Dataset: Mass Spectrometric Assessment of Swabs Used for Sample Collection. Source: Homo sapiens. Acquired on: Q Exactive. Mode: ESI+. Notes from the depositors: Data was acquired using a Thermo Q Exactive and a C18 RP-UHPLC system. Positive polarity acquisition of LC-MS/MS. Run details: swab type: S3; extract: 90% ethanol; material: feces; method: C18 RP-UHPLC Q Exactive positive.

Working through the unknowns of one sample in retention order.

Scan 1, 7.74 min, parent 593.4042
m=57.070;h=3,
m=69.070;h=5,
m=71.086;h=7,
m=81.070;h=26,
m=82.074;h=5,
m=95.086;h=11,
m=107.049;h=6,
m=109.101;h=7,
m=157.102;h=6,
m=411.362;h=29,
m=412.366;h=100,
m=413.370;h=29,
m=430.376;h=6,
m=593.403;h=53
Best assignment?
Ion formula probably C32H58NaO8+. This ion alone may not settle the call.

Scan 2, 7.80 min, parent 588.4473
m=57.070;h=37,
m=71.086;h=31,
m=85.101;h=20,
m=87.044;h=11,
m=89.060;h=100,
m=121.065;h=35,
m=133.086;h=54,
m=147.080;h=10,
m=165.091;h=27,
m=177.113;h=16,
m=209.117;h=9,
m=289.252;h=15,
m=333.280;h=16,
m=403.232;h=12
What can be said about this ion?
[M+NH4]+ of C32H58O8; a weak lead is CCCCCCCCCCCCc1ccc(OCCOCCOCCOCCOCCOCCOCCO)cc1 or something close to it.
Ranked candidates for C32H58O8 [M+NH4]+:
CCCCCCCCCCCCc1ccc(OCCOCCOCCOCCOCCOCCOCCO)cc1, p=0.09
CCCCCCCCCCC(C)c1ccc(OCCOCCOCCOCCOCCOCCOCCO)cc1 (in silico), p=0.03
other, p=0.88
Assigned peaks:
403.232: C20H35O8+ loss of C12H27N
289.252: C20H33O+
209.117: C12H17O3+
165.091: C10H13O2+
147.080: C10H11O+
121.065: C8H9O+
87.044: C4H7O2+
85.101: C6H13+
71.086: C5H11+
57.070: C4H9+

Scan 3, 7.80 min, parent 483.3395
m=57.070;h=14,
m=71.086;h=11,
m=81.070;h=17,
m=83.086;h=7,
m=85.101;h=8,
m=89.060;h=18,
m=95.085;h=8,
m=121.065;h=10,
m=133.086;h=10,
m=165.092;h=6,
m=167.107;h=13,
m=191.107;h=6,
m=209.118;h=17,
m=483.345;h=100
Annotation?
Fragments with one fitting formula: 165.092 C10H13O2+, 133.086 C6H13O3+, 121.065 C8H9O+, 95.085 C7H11+, 89.060 C4H9O2+, 85.101 C6H13+, 83.086 C6H11+, 81.070 C6H9+, 71.086 C5H11+, 57.070 C4H9+. Commonly read as 133.086 (polyethylene glycol unit), 89.060 (polyethylene glycol unit), though other structures fit.

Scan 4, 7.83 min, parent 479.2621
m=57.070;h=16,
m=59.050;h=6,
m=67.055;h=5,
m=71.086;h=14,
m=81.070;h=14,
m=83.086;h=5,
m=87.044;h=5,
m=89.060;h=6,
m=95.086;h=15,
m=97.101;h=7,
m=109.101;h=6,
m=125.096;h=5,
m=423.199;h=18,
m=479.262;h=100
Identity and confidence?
Neutral losses: C4H8 to 423.199. Fragments with one fitting formula: 109.101 C8H13+, 97.101 C7H13+, 95.086 C7H11+, 89.060 C4H9O2+, 87.044 C4H7O2+, 83.086 C6H11+, 81.070 C6H9+, 71.086 C5H11+, 67.055 C5H7+, 59.050 C3H7O+, 57.070 C4H9+. Commonly read as 89.060 (polyethylene glycol unit), though other structures fit.

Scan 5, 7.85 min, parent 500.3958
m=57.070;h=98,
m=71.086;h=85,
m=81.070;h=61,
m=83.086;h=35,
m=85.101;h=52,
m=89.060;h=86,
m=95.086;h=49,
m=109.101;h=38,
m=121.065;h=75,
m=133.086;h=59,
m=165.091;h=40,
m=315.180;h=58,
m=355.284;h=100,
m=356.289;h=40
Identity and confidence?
C28H54NO6+; most likely C28H50O6 as [M+NH4]+. No structure assigned. This scan alone may not settle the call.
Ranked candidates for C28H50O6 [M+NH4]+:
CCCCCCCCCCCCc1ccc(OCCOCCOCCOCCOCCO)cc1, p=0.12
CCCCCCCCCC(C)(C)c1ccc(OCCOCCOCCOCCOCCO)cc1 (in silico), p=0.04
other, p=0.84
Assigned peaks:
355.284: C21H39O4+ loss of C7H15NO2
315.180: C16H27O6+ loss of C12H27N
165.091: C10H13O2+
121.065: C8H9O+
109.101: C8H13+
95.086: C7H11+
85.101: C6H13+
83.086: C6H11+
81.070: C6H9+
71.086: C5H11+
57.070: C4H9+

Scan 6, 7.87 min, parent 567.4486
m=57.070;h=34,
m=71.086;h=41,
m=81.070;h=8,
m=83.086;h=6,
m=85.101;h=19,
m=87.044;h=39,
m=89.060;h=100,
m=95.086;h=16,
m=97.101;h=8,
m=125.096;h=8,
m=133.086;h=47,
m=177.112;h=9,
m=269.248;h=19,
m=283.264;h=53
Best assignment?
Fragments with one fitting formula: 133.086 C6H13O3+, 97.101 C7H13+, 95.086 C7H11+, 89.060 C4H9O2+, 87.044 C4H7O2+, 85.101 C6H13+, 83.086 C6H11+, 81.070 C6H9+, 71.086 C5H11+, 57.070 C4H9+. Commonly read as 133.086 (polyethylene glycol unit), 89.060 (polyethylene glycol unit), though other structures fit.

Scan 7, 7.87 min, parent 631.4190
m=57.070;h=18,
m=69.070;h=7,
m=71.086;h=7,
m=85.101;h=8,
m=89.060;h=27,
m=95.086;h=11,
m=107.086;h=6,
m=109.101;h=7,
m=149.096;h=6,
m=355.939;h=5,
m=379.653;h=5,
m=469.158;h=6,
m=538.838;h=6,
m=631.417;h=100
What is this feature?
Candidate ion formulas, none certain: C37H59O8+ (score 0.21, explains 60%). Fragments with one fitting formula: 149.096 C10H13O+, 109.101 C8H13+, 107.086 C8H11+, 95.086 C7H11+, 89.060 C4H9O2+, 85.101 C6H13+, 71.086 C5H11+, 69.070 C5H9+, 57.070 C4H9+. Commonly read as 89.060 (polyethylene glycol unit), though other structures fit.

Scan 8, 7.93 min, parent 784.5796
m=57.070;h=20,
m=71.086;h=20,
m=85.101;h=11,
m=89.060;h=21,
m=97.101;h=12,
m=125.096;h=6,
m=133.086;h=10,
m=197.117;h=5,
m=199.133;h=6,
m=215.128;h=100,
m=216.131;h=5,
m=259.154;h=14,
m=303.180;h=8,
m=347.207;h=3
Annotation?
Ion formula probably C40H82NO13+.
Assigned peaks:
303.180: C15H27O6+
259.154: C13H23O5+
215.128: C11H19O4+
199.133: C11H19O3+
197.117: C11H17O3+
133.086: C6H13O3+
97.101: C7H13+
89.060: C4H9O2+
85.101: C6H13+
71.086: C5H11+
57.070: C4H9+

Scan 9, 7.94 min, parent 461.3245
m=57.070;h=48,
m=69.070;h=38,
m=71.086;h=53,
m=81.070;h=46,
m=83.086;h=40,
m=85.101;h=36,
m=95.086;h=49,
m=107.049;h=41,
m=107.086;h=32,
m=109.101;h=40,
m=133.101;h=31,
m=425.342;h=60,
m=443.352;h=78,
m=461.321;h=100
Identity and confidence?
Fragments with one fitting formula: 133.101 C10H13+, 109.101 C8H13+, 107.086 C8H11+, 107.049 C7H7O+, 95.086 C7H11+, 85.101 C6H13+, 83.086 C6H11+, 81.070 C6H9+, 71.086 C5H11+, 69.070 C5H9+, 57.070 C4H9+.

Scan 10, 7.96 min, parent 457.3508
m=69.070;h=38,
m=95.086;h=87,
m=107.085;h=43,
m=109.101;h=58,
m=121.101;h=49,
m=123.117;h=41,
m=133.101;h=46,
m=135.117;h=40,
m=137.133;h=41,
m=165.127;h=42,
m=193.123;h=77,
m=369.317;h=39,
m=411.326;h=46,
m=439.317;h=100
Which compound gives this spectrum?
C24H50NaO6+; most likely C24H50O6 as [M+Na]+. No structure assigned. This ion alone may not settle the call.
Assigned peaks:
193.123: C12H17O2+
165.127: C11H17O+
137.133: C10H17+
135.117: C10H15+
133.101: C10H13+
123.117: C9H15+
109.101: C8H13+
107.085: C8H11+
95.086: C7H11+
69.070: C5H9+

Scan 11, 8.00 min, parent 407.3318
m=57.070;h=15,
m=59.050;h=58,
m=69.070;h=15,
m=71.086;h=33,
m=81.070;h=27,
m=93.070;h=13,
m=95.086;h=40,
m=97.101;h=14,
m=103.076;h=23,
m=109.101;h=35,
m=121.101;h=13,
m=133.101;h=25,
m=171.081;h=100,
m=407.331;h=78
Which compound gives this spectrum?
Candidate ion formulas, none certain: C29H43O+ (score 0.41, explains 91%). Fragments with one fitting formula: 133.101 C10H13+, 109.101 C8H13+, 103.076 C5H11O2+, 97.101 C7H13+, 95.086 C7H11+, 93.070 C7H9+, 81.070 C6H9+, 71.086 C5H11+, 69.070 C5H9+, 59.050 C3H7O+, 57.070 C4H9+.

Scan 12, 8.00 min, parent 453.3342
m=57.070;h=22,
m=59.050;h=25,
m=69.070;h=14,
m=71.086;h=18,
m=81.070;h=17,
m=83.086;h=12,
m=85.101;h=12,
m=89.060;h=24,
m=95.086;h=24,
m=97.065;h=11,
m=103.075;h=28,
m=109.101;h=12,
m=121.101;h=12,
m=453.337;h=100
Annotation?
Ion formula probably C30H45O3+. This scan alone may not settle the call.
Assigned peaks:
453.337: precursor
109.101: C8H13+
103.075: C5H11O2+
97.065: C6H9O+
95.086: C7H11+
85.101: C6H13+
83.086: C6H11+
81.070: C6H9+
71.086: C5H11+
69.070: C5H9+
59.050: C3H7O+
57.070: C4H9+

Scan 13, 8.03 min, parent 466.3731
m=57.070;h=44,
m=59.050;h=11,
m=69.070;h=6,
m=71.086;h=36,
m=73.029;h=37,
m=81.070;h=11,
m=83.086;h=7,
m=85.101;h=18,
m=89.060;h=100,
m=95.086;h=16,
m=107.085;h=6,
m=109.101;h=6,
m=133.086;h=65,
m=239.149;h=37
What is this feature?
C24H52NO7+; most likely C24H48O7 as [M+NH4]+. No structure assigned.
Ranked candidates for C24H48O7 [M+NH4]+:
CCCCCCCCCCCCCC(=O)OCCOCCOCCOCCOCCO, p=0.07
CCCCCCCCCCCCCOCCOCCOCCOCCOCCOC=O (in silico), p=0.07
CCCCCCCCCCCCOCCOCCOCCOCCOCCOC(C)=O, p=0.04
other, p=0.82
Assigned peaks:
239.149: C10H23O6+
109.101: C8H13+
107.085: C8H11+
95.086: C7H11+
85.101: C6H13+
83.086: C6H11+
81.070: C6H9+
73.029: C3H5O2+
71.086: C5H11+
69.070: C5H9+
59.050: C3H7O+
57.070: C4H9+

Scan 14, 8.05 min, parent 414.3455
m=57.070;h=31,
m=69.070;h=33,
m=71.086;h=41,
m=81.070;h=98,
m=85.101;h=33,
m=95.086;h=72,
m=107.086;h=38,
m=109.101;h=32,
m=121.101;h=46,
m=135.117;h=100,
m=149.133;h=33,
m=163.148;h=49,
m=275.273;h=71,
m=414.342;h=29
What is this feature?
Fragments with one fitting formula: 163.148 C12H19+, 149.133 C11H17+, 135.117 C10H15+, 109.101 C8H13+, 107.086 C8H11+, 95.086 C7H11+, 85.101 C6H13+, 81.070 C6H9+, 71.086 C5H11+, 69.070 C5H9+, 57.070 C4H9+.

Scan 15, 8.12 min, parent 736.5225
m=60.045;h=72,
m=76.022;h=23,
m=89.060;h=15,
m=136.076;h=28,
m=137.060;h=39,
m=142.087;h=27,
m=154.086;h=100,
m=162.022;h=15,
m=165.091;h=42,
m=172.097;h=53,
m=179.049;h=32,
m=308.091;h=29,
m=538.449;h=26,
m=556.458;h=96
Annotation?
Ion formula probably C38H74NO12+.
Assigned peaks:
556.458: C32H62NO6+ loss of C6H12O6
538.449: C32H60NO5+ loss of C6H14O7
308.091: C15H16O7+•
179.049: C13H7O+
172.097: C8H14NO3+
165.091: C10H13O2+
154.086: C8H12NO2+
142.087: C7H12NO2+
137.060: C8H9O2+
136.076: C8H10NO+
89.060: C4H9O2+
60.045: C2H6NO+
